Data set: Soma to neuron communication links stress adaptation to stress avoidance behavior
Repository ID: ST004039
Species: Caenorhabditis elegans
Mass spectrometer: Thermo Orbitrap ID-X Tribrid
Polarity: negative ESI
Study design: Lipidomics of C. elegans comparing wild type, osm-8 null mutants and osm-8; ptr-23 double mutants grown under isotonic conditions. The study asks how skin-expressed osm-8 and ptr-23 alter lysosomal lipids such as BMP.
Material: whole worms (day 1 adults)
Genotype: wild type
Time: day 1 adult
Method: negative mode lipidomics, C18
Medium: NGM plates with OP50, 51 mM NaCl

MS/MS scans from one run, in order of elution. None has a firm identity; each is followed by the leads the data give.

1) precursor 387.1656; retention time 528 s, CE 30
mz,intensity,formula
59.0139,100,C2H3O2-
271.1120,19,
87.0088,19,C3H3O3-
283.1420,18,
335.9203,18,
Result: Best ion formula, uncertain: C18H27O9-. The spectrum may be mixed.

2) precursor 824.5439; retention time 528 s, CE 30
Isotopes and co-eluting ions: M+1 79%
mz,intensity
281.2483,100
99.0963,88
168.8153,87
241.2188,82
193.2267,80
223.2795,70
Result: Best ion formula, uncertain: C45H79NO10P-. Much of the strong signal is not assigned to this ion.

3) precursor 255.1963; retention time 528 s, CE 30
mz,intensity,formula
255.1972,100,C15H27O3- (precursor)
141.8146,6,
87.0086,5,C3H3O3-
211.1336,5,C12H19O3- loss of C3H8
173.1500,5,
57.0336,5,C3H5O-
Result: Best ion formula, uncertain: C15H27O3-. The spectrum may be mixed.

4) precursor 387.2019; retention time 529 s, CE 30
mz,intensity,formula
59.0138,100,C2H3O2-
387.2031,41,C19H31O8- (precursor)
111.9724,20,
113.0610,20,C6H9O2-
158.1171,19,
Result: Best ion formula, uncertain: C19H31O8-. The spectrum may be mixed.

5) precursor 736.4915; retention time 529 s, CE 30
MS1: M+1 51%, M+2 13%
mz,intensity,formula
279.2327,100,C18H31O2-
277.2171,63,C18H29O2-
736.4884,8,C41H71NO8P- (precursor)
280.2368,7,
305.2501,5,
279.1942,5,
277.2514,5,
144.0561,3,
278.2210,3,
615.1247,3,
283.3376,3,
Result: A weak lead: PE 36:5, C41H72NO8P, [M-H]-.

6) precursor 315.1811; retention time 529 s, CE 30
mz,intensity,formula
59.0139,100,C2H3O2-
315.1828,28,C16H27O6- (precursor)
87.0088,23,C3H3O3-
273.9512,15,
69.9572,14,
51.9261,13,
Result: Best ion formula, uncertain: C16H27O6-. The spectrum may be mixed.

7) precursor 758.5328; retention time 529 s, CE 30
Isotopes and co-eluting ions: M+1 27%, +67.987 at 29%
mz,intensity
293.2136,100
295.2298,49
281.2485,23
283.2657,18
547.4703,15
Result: The ion is C41H77NO9P-.

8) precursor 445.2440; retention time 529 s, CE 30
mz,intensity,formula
59.0137,100,C2H3O2-
97.0661,26,C6H9O-
259.2350,23,
435.7180,22,
102.0751,22,
54.0671,19,
Result: Best ion formula, uncertain: C22H37O9-. This scan alone may not settle the call. The spectrum may be mixed.

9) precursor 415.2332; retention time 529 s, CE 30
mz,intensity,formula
59.0139,100,C2H3O2-
415.2326,36,C21H35O8- (precursor)
87.0089,28,C3H3O3-
384.7788,21,
Result: Best ion formula, uncertain: C21H35O8-. The spectrum may be mixed.

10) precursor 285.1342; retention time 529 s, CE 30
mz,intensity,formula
59.0139,100,C2H3O2-
267.1954,51,
87.0087,44,C3H3O3-
69.0060,31,
106.0738,28,
Result: Best ion formula, uncertain: C14H21O6-. This scan alone may not settle the call. The spectrum may be mixed.

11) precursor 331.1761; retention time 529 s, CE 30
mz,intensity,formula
59.0138,100,C2H3O2-
271.1208,16,
331.1794,15,C16H27O7- (precursor)
113.0604,12,C6H9O2-
175.8228,11,
213.8986,11,
Result: The ion is C16H27O7-. This scan alone may not settle the call. The spectrum may be mixed.

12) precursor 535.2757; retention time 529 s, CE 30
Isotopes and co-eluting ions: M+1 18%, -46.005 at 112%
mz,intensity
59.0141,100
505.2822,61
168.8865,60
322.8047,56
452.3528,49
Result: Best ion formula, uncertain: C25H43O12-. Another ion of the same compound would help confirm this. Much of the strong signal is not assigned to this ion.

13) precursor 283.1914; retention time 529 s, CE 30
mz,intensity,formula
283.1956,100,
83.0499,53,C5H7O-
99.0447,40,C5H7O2-
263.1431,35,
Result: Best ion formula, uncertain: C16H27O4-. The spectrum may be mixed.

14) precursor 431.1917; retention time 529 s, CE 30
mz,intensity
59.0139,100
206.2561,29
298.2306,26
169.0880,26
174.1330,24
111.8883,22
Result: The ion is C20H31O10-. This scan alone may not settle the call. The spectrum may be mixed.

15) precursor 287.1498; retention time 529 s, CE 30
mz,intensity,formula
59.0138,100,C2H3O2-
227.9745,12,
203.9725,8,
185.9626,7,
97.0664,6,C6H9O-
99.0450,6,C5H7O2-
228.9799,6,
51.9873,5,
Result: Best ion formula, uncertain: C14H23O6-. The spectrum may be mixed.
